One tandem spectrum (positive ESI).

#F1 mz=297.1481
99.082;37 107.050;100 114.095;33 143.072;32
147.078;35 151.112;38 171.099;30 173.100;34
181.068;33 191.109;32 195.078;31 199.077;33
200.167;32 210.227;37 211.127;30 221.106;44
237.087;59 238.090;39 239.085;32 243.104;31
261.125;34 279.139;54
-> Best ion formula, uncertain: C19H21O3+. This scan alone may not settle the call. Some main peaks are unassigned, so the spectrum may be mixed. Eluted at 3.3 min.

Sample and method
Sample origin: Homo sapiens
Instrument: maXis
Study design: Skin swabs from a single volunteer were collected at psoriasis lesions and at nearby healthy skin to compare skin metabolites. The design is a pilot observational comparison of lesional versus healthy skin, with blanks and empty swabs.
Clinical group: psoriasis
Material: skin swab
Method: C18 reverse phase, ESI positive, maXis
Extract: ethanol-water (1:1)
Dataset: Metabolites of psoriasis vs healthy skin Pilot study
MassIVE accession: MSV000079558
